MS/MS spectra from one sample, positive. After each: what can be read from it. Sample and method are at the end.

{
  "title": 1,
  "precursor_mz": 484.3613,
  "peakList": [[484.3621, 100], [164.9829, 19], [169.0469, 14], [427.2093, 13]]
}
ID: Composition C25H51NNaO6+; not identified further. Another ion of the same compound would help confirm this. tR 538 s.

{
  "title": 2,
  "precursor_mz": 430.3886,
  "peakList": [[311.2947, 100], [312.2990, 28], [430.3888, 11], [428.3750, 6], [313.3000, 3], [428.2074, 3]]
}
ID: Tentatively bis(2-hydroxyethyl)-methyl-(2-octadecanoyloxyethyl)azanium, CCCCCCCCCCCCCCCCCC(=O)OCC[N+](C)(CCO)CCO or a related isomer (C25H52NO4, [M]+). tR 540 s.
Chance of each structure: 62% bis(2-hydroxyethyl)-methyl-(2-octadecanoyloxyethyl)azanium, CCCCCCCCCCCCCCCCCC(=O)OCC[N+](C)(CCO)CCO as [M]+; 4% 2-(2-prop-2-enoxyethoxy)ethyl octadecanoate, C=CCOCCOCCOC(=O)CCCCCCCCCCCCCCCCC as [M+NH4]+; 3% 2-[2-[2-(methylamino)ethoxy]ethoxy]ethyl octadecanoate, CCCCCCCCCCCCCCCCCC(=O)OCCOCCOCCNC as [M+H]+; 31% something else
Assigned peaks: m/z 311.2947 C20H39O2+; m/z 430.3888 C25H52NO4+ (precursor)

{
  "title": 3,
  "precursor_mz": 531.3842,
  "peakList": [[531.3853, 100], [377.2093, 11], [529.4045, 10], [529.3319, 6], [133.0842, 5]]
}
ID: Composition C27H56NaO8+; not identified further. Another ion of the same compound would help confirm this. tR 541 s.

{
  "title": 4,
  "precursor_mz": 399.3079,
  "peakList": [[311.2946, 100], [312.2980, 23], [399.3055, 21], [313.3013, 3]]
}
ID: Tentatively 2-[2-[2-(2-tridecan-7-yloxyethoxy)ethoxy]ethoxy]ethanol, CCCCCCC(CCCCCC)OCCOCCOCCOCCO or a related isomer (C21H44O5, [M+Na]+). Class: Organooxygen compounds. Another ion of the same compound would help confirm this. tR 547 s.
Assigned peaks: m/z 311.2946 C20H39O2+ loss of CH5NaO3; m/z 399.3055 C21H44NaO5+ (precursor)

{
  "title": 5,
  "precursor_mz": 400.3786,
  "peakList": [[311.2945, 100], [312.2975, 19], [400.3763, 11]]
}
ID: Tentatively 2-hydroxyethyl-dimethyl-(2-octadecanoyloxyethyl)azanium, CCCCCCCCCCCCCCCCCC(=O)OCC[N+](C)(C)CCO or a related isomer (C24H50NO3, [M]+). tR 548 s.
Chance of each structure for C24H50NO3 [M]+: 59% 2-hydroxyethyl-dimethyl-(2-octadecanoyloxyethyl)azanium, CCCCCCCCCCCCCCCCCC(=O)OCC[N+](C)(C)CCO; 41% something else
Assigned peaks: m/z 311.2945 C20H39O2+ loss of C4H11NO; m/z 400.3763 C24H50NO3+ (precursor)

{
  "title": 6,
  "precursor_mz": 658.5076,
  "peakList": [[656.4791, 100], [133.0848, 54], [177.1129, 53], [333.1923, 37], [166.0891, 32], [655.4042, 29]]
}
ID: Likely formula C33H68O11 ([M+NH4]+, ion C33H72NO11+). tR 548 s.

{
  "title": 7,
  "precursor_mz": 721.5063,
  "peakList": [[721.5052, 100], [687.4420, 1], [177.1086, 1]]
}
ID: Ion formula probably C36H74NaO12+. Another ion of the same compound would help confirm this. tR 571 s.

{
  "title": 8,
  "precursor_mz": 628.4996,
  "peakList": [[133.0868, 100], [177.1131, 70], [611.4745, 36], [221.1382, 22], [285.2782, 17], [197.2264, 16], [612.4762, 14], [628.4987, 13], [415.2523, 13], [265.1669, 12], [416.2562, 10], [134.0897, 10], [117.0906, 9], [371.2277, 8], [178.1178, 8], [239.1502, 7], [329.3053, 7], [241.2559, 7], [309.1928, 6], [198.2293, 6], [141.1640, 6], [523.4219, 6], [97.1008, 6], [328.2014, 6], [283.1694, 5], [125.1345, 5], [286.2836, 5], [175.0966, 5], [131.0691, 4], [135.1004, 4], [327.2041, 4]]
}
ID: Likely formula C32H66O10 ([M+NH4]+, ion C32H70NO10+). Class: Organooxygen compounds. tR 576 s.
Chance of each structure for C32H66O10 [M+NH4]+: 51% CCCCCCCCCCCCCCOCCOCCOCCOCCOCCOCCOCCOCCOCCO; 49% something else
Assigned peaks: m/z 97.1008 C7H13+; m/z 117.0906 C6H13O2+; m/z 131.0691 C6H11O3+; m/z 135.1004 C6H15O3+; m/z 141.1640 C10H21+; m/z 175.0966 C8H15O4+; m/z 197.2264 C14H29+; m/z 221.1382 C10H21O5+; m/z 239.1502 C10H23O6+; m/z 283.1694 C19H23O2+; m/z 285.2782 C18H37O2+; m/z 309.1928 C14H29O7+; m/z 329.3053 C20H41O3+; m/z 371.2277 C16H35O9+; m/z 415.2523 C18H39O10+; m/z 523.4219 C28H59O8+; m/z 611.4745 C32H67O10+ loss of NH3; m/z 628.4987 C32H70NO10+ (precursor)

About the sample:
Source given for the study: Homo sapiens
Acquired on: maXis
Health: no asthma
Material: child mattress dust
Title: Mattress Dust
Tags: asthma
